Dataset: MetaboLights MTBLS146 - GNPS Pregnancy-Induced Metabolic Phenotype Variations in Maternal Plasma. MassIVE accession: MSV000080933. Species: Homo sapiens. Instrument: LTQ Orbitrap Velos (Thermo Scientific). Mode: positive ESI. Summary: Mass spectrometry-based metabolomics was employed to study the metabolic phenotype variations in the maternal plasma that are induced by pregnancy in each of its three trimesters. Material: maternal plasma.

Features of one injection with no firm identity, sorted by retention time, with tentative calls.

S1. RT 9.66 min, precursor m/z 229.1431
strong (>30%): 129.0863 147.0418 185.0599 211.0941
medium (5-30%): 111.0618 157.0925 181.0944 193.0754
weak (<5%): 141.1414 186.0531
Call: Tentative composition C12H21O4+. A better scan would help confirm this. Much of the strong signal is not assigned to this ion.

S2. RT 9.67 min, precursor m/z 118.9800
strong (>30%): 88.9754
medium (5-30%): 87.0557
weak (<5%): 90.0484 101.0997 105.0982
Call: Reads as inorganic or metal-containing ion. A better scan would help confirm this.

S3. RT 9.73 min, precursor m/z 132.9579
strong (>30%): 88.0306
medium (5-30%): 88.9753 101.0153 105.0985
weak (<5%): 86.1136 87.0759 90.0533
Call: Reads as inorganic or metal-containing ion. A better scan would help confirm this.

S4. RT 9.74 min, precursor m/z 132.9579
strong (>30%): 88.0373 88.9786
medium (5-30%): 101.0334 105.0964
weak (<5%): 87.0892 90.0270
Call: Reads as inorganic or metal-containing ion. A better scan would help confirm this.

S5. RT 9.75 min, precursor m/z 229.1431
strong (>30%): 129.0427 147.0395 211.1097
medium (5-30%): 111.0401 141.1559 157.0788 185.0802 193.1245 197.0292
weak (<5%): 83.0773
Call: Tentative composition C12H21O4+. A better scan would help confirm this. Much of the strong signal is not assigned to this ion.

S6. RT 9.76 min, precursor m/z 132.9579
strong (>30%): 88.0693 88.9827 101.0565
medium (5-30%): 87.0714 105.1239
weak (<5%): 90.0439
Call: Reads as inorganic or metal-containing ion. A better scan would help confirm this.

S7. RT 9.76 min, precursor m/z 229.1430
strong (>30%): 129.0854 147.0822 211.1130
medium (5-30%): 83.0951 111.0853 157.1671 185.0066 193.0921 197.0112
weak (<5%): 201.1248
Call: Tentative composition C12H21O4+. A better scan would help confirm this. Much of the strong signal is not assigned to this ion.

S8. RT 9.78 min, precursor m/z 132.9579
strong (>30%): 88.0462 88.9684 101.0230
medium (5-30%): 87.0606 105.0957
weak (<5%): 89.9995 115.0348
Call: Reads as inorganic or metal-containing ion. A better scan would help confirm this.
